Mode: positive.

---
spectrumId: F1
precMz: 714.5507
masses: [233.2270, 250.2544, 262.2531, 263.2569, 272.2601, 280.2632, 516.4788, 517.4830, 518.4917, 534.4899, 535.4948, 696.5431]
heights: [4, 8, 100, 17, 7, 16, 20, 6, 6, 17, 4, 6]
ann: ["C17H29+", "C17H32N+", "C18H32N+", null, "C16H34NO2+", "C18H34NO+", "C34H62NO2+", null, "C34H64NO2+", "C34H64NO3+", null, "C40H74NO8+ (loss of H2O)"]
Result: A weak lead: HexCer 34:2;O3, C40H75NO9, [M+H]+. Estimated probability 0.53. Retention 570 s.

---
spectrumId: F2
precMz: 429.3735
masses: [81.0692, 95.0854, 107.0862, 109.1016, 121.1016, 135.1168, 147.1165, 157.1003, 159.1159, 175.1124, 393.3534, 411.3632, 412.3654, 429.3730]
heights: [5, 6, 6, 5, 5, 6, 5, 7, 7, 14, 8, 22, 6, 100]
ann: ["C6H9+", "C7H11+", "C8H11+", "C8H13+", "C9H13+", "C10H15+", "C11H15+", "C12H13+", "C12H15+", "C12H15O+", "C29H45+ (loss of 2 H2O)", "C29H47O+ (loss of H2O)", null, "C29H49O2+ (precursor)"]
Result: [M+H]+ of C29H48O2; a weak lead is CCC(CCC(C)C1CCC2C3C(=O)C=C4CC(O)CCC4(C)C3CCC12C)C(C)C or something close to it. Estimated probability 0.51. Retention 563 s.
Structure candidates for C29H48O2 [M+H]+, most likely first: CCC(CCC(C)C1CCC2C3C(=O)C=C4CC(O)CCC4(C)C3CCC12C)C(C)C: 0.24; 6alpha-hydroxystigmast-4-en-3-one, CCC(CCC(C)C1CCC2C3CC(O)C4=CC(=O)CCC4(C)C3CCC12C)C(C)C: 0.10; CCC(CCC(C)C1CCC2C3C(C=O)=C4CC(O)CCC4(C)C3CCC12C)C(C)C: 0.05; none of these: 0.61

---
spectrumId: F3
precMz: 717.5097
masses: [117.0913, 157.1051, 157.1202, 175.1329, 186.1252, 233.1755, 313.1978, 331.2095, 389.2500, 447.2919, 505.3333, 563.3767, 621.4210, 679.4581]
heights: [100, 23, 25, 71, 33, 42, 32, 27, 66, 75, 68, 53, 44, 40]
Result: No confident match or formula. Retention 553 s.

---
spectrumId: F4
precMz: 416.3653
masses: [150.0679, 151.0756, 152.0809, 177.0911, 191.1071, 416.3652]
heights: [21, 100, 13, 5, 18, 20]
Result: Ranked ion formulas (unconfirmed): C26H46N3O+, score 0.54. If right, neutral C26H45N3O, [M+H]+. Retention 622 s.

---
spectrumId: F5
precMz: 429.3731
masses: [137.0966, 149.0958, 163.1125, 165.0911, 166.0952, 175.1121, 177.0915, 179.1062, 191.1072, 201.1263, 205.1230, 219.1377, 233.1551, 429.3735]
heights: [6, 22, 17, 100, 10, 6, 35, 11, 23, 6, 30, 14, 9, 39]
ann: ["C9H13O+", "C10H13O+", "C11H15O+", "C10H13O2+", null, "C12H15O+", "C11H13O2+", "C11H15O2+", "C12H15O2+", "C14H17O+", "C13H17O2+", "C14H19O2+", "C15H21O2+", "C29H49O2+ (precursor)"]
Result: Ion C29H49O2+, likely [M+H]+ of C29H48O2; structure open. Likely class: Prenol lipids. Estimated probability 0.72. Retention 602 s.
Structure candidates for C29H48O2 [M+H]+, most likely first: C=C(C)CCCC(C)CCCC(C)CCCC1(C)CCc2c(C)c(O)c(C)c(C)c2O1: 0.30; C=C(C)C(CCC(C)CCCC(C)C)CCC1(C)CCc2c(C)c(O)c(C)c(C)c2O1: 0.03; none of these: 0.67

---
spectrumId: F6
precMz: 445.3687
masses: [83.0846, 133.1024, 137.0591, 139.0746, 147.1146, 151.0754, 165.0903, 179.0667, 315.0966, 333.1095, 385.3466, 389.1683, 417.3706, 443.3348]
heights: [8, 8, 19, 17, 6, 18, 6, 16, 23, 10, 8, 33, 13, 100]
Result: Ion formula C29H49O3+; adduct and structure open. This scan alone may not settle the call. Much of the strong signal is not assigned to this ion. Retention 595 s.

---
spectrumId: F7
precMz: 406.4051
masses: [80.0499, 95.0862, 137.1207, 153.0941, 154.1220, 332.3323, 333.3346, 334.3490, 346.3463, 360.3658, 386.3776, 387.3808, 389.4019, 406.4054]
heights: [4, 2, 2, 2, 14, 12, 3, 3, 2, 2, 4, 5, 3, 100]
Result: Mass differences fit C2H6O to 360.3658. Retention 616 s.

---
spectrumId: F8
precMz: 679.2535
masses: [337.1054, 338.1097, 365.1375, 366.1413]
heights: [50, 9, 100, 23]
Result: Ranked ion formulas (unconfirmed): C40H39O10+, score 0.12. Retention 523 s.

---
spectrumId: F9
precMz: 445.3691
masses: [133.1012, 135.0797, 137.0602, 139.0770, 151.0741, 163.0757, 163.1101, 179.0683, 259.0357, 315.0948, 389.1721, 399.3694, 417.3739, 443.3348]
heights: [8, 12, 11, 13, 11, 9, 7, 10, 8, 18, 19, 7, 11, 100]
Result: Ion formula C29H49O3+; adduct and structure open. This scan alone may not settle the call. Much of the strong signal is not assigned to this ion. Retention 605 s.

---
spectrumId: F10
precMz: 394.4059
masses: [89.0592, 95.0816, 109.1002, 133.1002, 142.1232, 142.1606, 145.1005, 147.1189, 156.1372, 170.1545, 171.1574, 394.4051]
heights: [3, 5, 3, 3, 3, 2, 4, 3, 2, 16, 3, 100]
ann: [null, null, "C8H13+", "C10H13+", "C8H16NO+", "C9H20N+", null, "C11H15+", "C9H18NO+", "C10H20NO+", null, "C26H52NO+ (precursor)"]
Result: Tentative composition C26H52NO+. Estimated probability 0.50. Retention 608 s.
Structure candidates for C26H51NO [M+H]+, most likely first: N-butyldocos-13-enamide, CCCCCCCCC=CCCCCCCCCCCCC(=O)NCCCC: 0.16; azacycloheptacosan-2-one, O=C1CCCCCCCCCCCCCCCCCCCCCCCCCN1: 0.04; none of these: 0.80

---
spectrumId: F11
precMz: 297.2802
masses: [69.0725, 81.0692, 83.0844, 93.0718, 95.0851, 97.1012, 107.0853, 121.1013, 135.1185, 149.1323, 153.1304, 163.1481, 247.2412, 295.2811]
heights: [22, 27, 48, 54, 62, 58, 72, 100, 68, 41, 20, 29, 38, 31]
ann: [null, "C6H9+", "C6H11+", "C7H9+", "C7H11+", "C7H13+", "C8H11+", "C9H13+", "C10H15+", "C11H17+", null, "C12H19+", "C18H31+ (loss of CH6O2)", null]
Result: A weak lead: FA 18:1 methyl ester, C19H36O2, [M+H]+. Estimated probability 0.69. Retention 570 s.

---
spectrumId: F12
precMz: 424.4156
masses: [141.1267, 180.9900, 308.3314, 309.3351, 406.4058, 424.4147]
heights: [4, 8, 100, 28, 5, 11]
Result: Ranked ion formulas (unconfirmed): C27H54NO2+, score 0.81. If right, neutral C27H53NO2, [M+H]+. If C27H54NO2+: fragments: 406.4058 C27H52NO+, 308.3314 C21H42N+, 141.1267 C9H17O+. Retention 564 s.

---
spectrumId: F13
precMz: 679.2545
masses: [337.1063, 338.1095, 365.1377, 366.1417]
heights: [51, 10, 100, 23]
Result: Ranked ion formulas (unconfirmed): C40H39O10+, score 0.14. Retention 525 s.

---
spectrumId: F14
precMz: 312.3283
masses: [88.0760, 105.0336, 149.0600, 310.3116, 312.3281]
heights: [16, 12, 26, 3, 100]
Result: Ion formula C20H42NO+; adduct and structure open. This scan alone may not settle the call. Retention 532 s.

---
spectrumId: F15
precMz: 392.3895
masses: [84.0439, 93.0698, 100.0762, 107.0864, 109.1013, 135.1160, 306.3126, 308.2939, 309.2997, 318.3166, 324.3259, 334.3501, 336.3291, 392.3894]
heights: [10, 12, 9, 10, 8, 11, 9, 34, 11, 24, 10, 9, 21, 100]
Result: Ranked ion formulas (unconfirmed): C26H50NO+, score 0.75. If right, neutral C26H49NO, [M+H]+. If C26H50NO+: peaks explained: 336.3291 C22H42NO+, 334.3501 C23H44N+, 324.3259 C21H42NO+, 318.3166 C22H40N+, 308.2939 C20H38NO+, 135.1160 C10H15+, 109.1013 C8H13+, 107.0864 C8H11+, 100.0762 C5H10NO+, 93.0698 C7H9+, 84.0439 C4H6NO+. Mass differences fit C4H8 to 336.3291, C5H8 to 324.3259. Retention 573 s.

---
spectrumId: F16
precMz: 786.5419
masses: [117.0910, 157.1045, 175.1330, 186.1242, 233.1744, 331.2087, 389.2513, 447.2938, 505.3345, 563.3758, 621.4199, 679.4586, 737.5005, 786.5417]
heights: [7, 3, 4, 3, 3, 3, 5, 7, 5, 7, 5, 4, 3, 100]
ann: ["C6H13O2+", null, "C9H19O3+", "C11H17NNa+", "C12H25O4+", null, null, null, null, null, null, null, null, "C44H78NNaO7P+ (precursor)"]
Result: Likely the lipid PC O-36:6 (C44H78NO7P, [M+Na]+). Another ion of the same compound would help confirm this. Estimated probability 0.75. Retention 577 s.

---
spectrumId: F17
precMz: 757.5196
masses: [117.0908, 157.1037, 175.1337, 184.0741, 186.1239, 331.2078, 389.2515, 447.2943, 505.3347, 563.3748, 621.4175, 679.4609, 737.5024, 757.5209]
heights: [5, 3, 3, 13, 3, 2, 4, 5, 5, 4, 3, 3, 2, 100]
ann: ["C6H13O2+", null, "C9H19O3+", null, "C11H17NNa+", null, null, null, null, null, null, null, null, "C42H75N2NaO6P+ (precursor)"]
Result: Tentative composition C42H75N2NaO6P+. Another ion of the same compound would help confirm this. Estimated probability 0.81. Retention 566 s.

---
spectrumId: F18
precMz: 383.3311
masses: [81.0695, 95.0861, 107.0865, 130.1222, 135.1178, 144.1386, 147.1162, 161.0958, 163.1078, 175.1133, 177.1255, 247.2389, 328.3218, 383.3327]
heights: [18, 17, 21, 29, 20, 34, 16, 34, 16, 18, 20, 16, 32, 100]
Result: Tentative composition C27H43O+. Retention 606 s.

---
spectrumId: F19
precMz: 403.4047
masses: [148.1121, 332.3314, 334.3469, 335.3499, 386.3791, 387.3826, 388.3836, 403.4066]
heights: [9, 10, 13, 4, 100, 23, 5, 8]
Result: Ranked ion formulas (unconfirmed): C27H51N2+, score 0.87. If right, neutral C27H50N2, [M+H]+. If C27H51N2+: peaks explained: 386.3791 C27H48N+, 334.3469 C23H44N+, 332.3314 C23H42N+, 148.1121 C10H14N+. Mass differences fit NH3 to 386.3791. Retention 580 s.

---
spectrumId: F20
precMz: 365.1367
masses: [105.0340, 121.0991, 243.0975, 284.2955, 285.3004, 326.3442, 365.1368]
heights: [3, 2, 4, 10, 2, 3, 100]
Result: Tentative composition C20H22NaO5+. This scan alone may not settle the call. Retention 578 s.

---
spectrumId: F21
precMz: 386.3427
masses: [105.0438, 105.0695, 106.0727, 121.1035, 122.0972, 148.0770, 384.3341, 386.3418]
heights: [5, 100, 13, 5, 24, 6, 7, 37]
ann: [null, "C8H9+", null, null, "C8H12N+", "C9H10NO+", null, "C26H44NO+ (precursor)"]
Result: A weak lead: FA 18:1 amide of phenethylamine, C26H43NO, [M+H]+. Estimated probability 0.64. Retention 542 s.

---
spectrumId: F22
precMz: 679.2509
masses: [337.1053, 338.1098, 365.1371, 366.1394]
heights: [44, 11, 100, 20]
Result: Ranked ion formulas (unconfirmed): C29H43O18+, score 0.20. Retention 538 s.

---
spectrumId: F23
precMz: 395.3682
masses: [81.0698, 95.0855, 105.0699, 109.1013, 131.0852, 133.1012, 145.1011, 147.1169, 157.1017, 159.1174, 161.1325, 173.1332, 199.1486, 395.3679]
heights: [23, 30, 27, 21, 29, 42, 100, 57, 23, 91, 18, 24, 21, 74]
ann: ["C6H9+", "C7H11+", "C8H9+", "C8H13+", "C10H11+", "C10H13+", "C11H13+", "C11H15+", "C12H13+", "C12H15+", "C12H17+", "C13H17+", "C15H19+", "C29H47+ (precursor)"]
Result: Tentative composition C29H47+. Likely class: Steroids and steroid derivatives. Estimated probability 0.88. Retention 554 s.
Structure candidates, most likely first: Ikshusterol, CCC(CCC(C)C1CCC2C3C(O)C=C4CC(O)CCC4(C)C3CCC12C)C(C)C as [M+H-2H2O]+: 0.19; Stigmast-4-ene-3,6-diol, CCC(CCC(C)C1CCC2C3CC(O)C4=CC(O)CCC4(C)C3CCC12C)C(C)C as [M+H-2H2O]+: 0.04; CCC(CCC(C)C1CCC2C3C=CC4=CC=CCC4(C)C3CCC12C)C(C)C as [M+H]+: 0.04; none of these: 0.73

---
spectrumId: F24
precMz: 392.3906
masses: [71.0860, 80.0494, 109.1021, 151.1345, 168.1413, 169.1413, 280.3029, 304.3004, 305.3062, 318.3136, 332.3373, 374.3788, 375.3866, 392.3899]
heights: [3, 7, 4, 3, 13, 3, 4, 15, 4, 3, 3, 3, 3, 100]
ann: ["C5H11+", "C5H6N+", "C8H13+", null, null, null, "C19H38N+", "C21H38N+ (loss of C5H12O)", null, "C22H40N+ (loss of C4H10O)", null, "C26H48N+ (loss of H2O)", null, "C26H50NO+ (precursor)"]
Result: Ion C26H50NO+, likely [M+H]+ of C26H49NO; structure open. Estimated probability 0.90. Retention 596 s.

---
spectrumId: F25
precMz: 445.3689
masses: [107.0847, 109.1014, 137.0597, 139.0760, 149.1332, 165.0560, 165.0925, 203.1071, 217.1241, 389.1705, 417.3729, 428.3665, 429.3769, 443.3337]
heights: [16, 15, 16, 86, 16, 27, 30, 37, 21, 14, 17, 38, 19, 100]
ann: ["C8H11+", "C8H13+", "C8H9O2+", "C8H11O2+", "C11H17+", "C9H9O3+", "C10H13O2+", "C13H15O2+", "C14H17O2+", null, "C28H49O2+ (loss of CO)", null, null, null]
Result: Ion C29H49O3+, likely [M+H]+ of C29H48O3; structure open. Likely class: Prenol lipids. This scan alone may not settle the call. Estimated probability 0.74. Retention 611 s.
Structure candidates for C29H48O3 [M+H]+, most likely first: Cc1c(C)c2c(c(C)c1O)CCC(C)(CCCC(C)CCCC(C)CCCC(C)C=O)O2 (in silico): 0.06; Cc1c(C)c2c(c(C)c1O)CC(=O)C(C)(CCCC(C)CCCC(C)CCCC(C)C)O2: 0.03; Cc1c(C)c2c(c(C)c1O)CCC(C)(CCCC(C)CCCC(C)CCCC1(C)CO1)O2 (in silico): 0.03; none of these: 0.88

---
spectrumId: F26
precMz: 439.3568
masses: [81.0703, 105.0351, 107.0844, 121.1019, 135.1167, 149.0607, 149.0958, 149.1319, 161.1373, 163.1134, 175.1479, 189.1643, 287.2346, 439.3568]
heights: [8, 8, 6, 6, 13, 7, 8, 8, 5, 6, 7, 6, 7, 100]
ann: ["C6H9+", "C7H5O+", "C8H11+", "C9H13+", "C10H15+", "C9H9O2+", "C10H13O+", "C11H17+", null, "C11H15O+", "C13H19+", "C14H21+", "C20H31O+", "C30H47O2+ (precursor)"]
Result: Tentative composition C30H47O2+. Estimated probability 0.85. Retention 548 s.

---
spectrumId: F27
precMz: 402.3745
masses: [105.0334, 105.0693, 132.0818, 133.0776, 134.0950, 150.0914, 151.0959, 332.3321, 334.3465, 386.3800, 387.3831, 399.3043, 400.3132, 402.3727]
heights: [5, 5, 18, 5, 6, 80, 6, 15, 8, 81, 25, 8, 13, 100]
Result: Tentative composition C27H48NO+. This scan alone may not settle the call. Retention 601 s.

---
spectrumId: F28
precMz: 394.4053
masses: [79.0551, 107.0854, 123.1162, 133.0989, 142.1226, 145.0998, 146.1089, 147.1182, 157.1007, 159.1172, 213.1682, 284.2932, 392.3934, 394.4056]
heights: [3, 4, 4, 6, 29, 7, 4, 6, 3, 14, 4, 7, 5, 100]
ann: ["C6H7+", "C8H11+", "C9H15+", null, "C8H16NO+", null, null, "C11H15+", null, null, null, "C18H38NO+", null, "C26H52NO+ (precursor)"]
Result: Ion C26H52NO+, likely [M+H]+ of C26H51NO; structure open. This scan alone may not settle the call. Estimated probability 0.83. Retention 613 s.
Structure candidates for C26H51NO [M+H]+, most likely first: N-butyldocos-13-enamide, CCCCCCCCC=CCCCCCCCCCCCC(=O)NCCCC: 0.35; none of these: 0.65

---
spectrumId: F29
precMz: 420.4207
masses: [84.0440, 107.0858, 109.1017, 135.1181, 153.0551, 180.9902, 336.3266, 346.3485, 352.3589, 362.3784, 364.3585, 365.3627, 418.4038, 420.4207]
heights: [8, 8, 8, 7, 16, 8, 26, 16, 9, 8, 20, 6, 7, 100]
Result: Mass differences fit C4H8 to 364.3585, C5H8 to 352.3589. Low-mass fragments fit 135.1181 C10H15+. Retention 612 s.

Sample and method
Organism or sample type: Homo sapiens
Acquired on: maXis
Preparation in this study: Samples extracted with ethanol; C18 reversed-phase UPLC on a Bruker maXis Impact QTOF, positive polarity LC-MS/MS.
Material: feces
Method: C18 RP-UPLC maXis Impact positive mode
Clinical group: healthy late preterm infant
MassIVE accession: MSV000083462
